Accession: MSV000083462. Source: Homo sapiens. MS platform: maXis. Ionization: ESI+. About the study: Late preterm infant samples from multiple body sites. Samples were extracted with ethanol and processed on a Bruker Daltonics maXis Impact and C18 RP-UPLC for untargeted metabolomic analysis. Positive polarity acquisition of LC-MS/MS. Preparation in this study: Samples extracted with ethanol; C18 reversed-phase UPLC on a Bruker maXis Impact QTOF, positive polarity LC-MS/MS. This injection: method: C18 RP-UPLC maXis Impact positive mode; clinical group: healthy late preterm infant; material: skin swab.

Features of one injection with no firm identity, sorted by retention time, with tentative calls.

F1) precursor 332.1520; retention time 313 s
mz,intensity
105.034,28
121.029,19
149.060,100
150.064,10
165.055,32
[M+NH4]+ of C18H18O5, probably Diethylene glycol dibenzoate, O=C(OCCOCCOC(=O)c1ccccc1)c1ccccc1. Class: Benzene and substituted derivatives. This scan alone may not settle the call. (p = 0.85).
Fragment ions: 165.055: C9H9O3+ (*OCCOC(=O)c1ccccc1) | 149.060: C9H9O2+ (*CCOC(=O)c1ccccc1) | 121.029: C7H5O2+ (*OC(=O)c1ccccc1) | 105.034: C7H5O+ benzoyl
Ranked candidates for C18H18O5 [M+NH4]+: Diethylene glycol dibenzoate, O=C(OCCOCCOC(=O)c1ccccc1)c1ccccc1 85% | none of these 15%

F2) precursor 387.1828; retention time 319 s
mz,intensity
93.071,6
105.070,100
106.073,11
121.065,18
Tentatively Cc1ccc(C2OC3COC(c4ccc(C)cc4)OC3C(C(O)CO)O2)cc1 (C22H26O6, [M+H]+). (p = 0.51).
Fragment ions: 121.065: C8H9O+ | 105.070: C8H9+ | 93.071: C7H9+
Ranked candidates for C22H26O6 [M+H]+: Cc1ccc(C2OC3COC(c4ccc(C)cc4)OC3C(C(O)CO)O2)cc1 51% | Cc1ccc(C2OCC(C3OC(c4ccc(C)cc4)OC3C(O)CO)O2)cc1 5% | Cc1ccc(C2OCC(C(O)C(O)C3COC(c4ccc(C)cc4)O3)O2)cc1 4% | none of these 40%

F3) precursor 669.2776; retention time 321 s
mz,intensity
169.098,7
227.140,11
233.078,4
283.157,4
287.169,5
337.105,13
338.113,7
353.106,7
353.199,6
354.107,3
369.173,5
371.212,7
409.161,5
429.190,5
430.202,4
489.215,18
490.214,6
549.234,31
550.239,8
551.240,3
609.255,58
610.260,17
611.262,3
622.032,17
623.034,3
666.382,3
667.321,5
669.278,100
Best ion formula, uncertain: C30H46NaO15+. (p = 0.69).
Fragment ions: 669.278: C30H46NaO15+ precursor | 429.190: C22H30NaO7+ | 409.161: C13H29O14+ | 369.173: C15H29O10+ | 353.199: C19H29O6+ | 283.157: C15H23O5+ | 233.078: C11H14NaO4+ | 227.140: C14H20NaO+

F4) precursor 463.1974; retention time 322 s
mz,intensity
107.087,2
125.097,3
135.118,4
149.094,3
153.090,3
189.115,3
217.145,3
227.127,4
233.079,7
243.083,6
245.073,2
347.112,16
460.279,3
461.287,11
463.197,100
Best ion formula, uncertain: C22H32NaO9+. This scan alone may not settle the call. (p = 0.85).
Fragment ions: 463.197: C22H32NaO9+ precursor | 347.112: C16H20NaO7+ | 217.145: C11H21O4+ | 149.094: C8H14NaO+ | 135.118: C10H15+ | 125.097: C8H13O+ | 107.087: C8H11+

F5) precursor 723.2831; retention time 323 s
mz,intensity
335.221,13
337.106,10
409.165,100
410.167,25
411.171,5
Tentative formulas, best first: C42H43O11+ (93% of fragment height). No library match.

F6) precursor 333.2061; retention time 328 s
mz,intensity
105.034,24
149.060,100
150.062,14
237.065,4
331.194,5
Ion C20H29O4+, likely [M+H]+ of C20H28O4; structure open. This scan alone may not settle the call. (p = 0.73).
Fragment ions: 149.060: C9H9O2+ | 105.034: C7H5O+

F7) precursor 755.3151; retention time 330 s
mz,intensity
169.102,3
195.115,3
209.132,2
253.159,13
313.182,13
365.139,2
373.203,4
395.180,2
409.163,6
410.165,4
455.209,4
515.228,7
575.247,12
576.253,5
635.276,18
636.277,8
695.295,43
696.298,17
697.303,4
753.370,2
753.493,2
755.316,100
Best ion formula, uncertain: C34H52NaO17+. (p = 0.67).
Fragment ions: 755.316: C34H52NaO17+ precursor | 575.247: C28H40NaO11+ | 169.102: C13H13+

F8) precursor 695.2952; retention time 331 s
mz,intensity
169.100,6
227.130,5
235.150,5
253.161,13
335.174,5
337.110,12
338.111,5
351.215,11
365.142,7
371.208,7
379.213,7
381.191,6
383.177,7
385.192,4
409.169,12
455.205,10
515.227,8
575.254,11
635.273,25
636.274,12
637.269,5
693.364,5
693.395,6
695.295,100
Best ion formula, uncertain: C32H48NaO15+. This scan alone may not settle the call. (p = 0.75).
Fragment ions: 695.295: C32H48NaO15+ precursor | 575.254: C30H39O11+ | 515.227: C26H36NaO9+ | 455.205: C24H32NaO7+ | 253.161: C18H21O+ | 235.150: C18H19+ | 227.130: C12H19O4+

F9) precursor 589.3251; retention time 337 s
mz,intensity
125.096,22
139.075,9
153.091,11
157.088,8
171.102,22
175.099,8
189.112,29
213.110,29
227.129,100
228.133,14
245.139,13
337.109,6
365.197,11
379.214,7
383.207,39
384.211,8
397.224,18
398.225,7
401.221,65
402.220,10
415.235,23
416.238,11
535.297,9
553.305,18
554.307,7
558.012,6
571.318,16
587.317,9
Best ion formula, uncertain: C29H49O12+. This ion alone may not settle the call. (p = 0.77).
Fragment ions: 571.318: C29H47O11+ (H2O lost) | 553.305: C29H45O10+ (2 H2O lost) | 535.297: C29H43O9+ (3 H2O lost) | 415.235: C21H35O8+ | 401.221: C20H33O8+ | 397.224: C21H33O7+ | 383.207: C20H31O7+ | 379.214: C21H31O6+ | 365.197: C20H29O6+ | 245.139: C12H21O5+ | 227.129: C12H19O4+ | 213.110: C11H17O4+ | 189.112: C9H17O4+ | 175.099: C8H15O4+ | 171.102: C9H15O3+ | 157.088: C8H13O3+ | 153.091: C9H13O2+ | 139.075: C8H11O2+ | 125.096: C8H13O+

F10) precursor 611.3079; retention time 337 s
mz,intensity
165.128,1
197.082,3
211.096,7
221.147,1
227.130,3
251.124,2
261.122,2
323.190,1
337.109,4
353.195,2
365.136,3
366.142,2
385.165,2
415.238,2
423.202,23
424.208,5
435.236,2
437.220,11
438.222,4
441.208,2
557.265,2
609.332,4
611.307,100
Best ion formula, uncertain: C29H48NaO12+.
Fragment ions: 611.307: C29H48NaO12+ precursor | 415.238: C21H35O8+ | 337.109: C11H22NaO10+ | 323.190: C18H27O5+ | 251.124: C12H20NaO4+ | 227.130: C12H19O4+ | 197.082: C10H13O4+ | 165.128: C11H17O+

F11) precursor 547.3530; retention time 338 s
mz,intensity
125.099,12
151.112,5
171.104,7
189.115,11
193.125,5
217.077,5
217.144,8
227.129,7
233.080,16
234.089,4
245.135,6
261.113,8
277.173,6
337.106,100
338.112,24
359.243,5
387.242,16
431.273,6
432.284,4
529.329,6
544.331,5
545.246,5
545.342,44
Best ion formula, uncertain: C28H51O10+. This scan alone may not settle the call. Much of the strong signal is not assigned to this ion.

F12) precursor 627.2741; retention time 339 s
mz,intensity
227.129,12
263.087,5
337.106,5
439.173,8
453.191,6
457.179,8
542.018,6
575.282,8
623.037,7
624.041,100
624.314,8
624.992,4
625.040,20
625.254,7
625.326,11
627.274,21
Best ion formula, uncertain: C29H48KO12+. This ion alone may not settle the call. Much of the strong signal is not assigned to this ion.

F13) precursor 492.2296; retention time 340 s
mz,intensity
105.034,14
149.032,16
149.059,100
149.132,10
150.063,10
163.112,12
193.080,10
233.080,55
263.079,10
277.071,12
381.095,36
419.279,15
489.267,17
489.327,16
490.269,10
Ion C25H34NO9+, likely [M+NH4]+ of C25H30O9; structure open. This ion alone may not settle the call. (p = 0.75).
Fragment ions: 277.071: C14H13O6+ | 233.080: C13H13O4+ | 163.112: C11H15O+ | 149.132: C11H17+ | 149.059: C9H9O2+ | 105.034: C7H5O+

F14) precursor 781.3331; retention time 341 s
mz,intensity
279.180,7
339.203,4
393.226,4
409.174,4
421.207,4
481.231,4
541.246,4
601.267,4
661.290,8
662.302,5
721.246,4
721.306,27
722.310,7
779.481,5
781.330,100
Best ion formula, uncertain: C36H54NaO17+. This scan alone may not settle the call. (p = 0.78).
Fragment ions: 781.330: C36H54NaO17+ precursor | 721.306: C34H50NaO15+ (C2H4O2 lost) | 339.203: C15H31O8+ | 279.180: C13H27O6+

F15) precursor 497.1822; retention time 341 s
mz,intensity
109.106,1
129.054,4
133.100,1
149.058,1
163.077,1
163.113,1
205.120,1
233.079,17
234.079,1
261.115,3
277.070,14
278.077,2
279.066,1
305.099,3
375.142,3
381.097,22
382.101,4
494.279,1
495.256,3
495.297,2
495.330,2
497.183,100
Ion C25H30NaO9+, likely [M+Na]+ of C25H30O9; structure open. Class: Benzene and substituted derivatives. (p = 0.88).
Fragment ions: 497.183: C25H30NaO9+ precursor | 381.097: C19H18NaO7+ | 261.115: C15H17O4+ | 205.120: C11H18NaO2+ | 163.113: C11H15O+ | 163.077: C10H11O2+
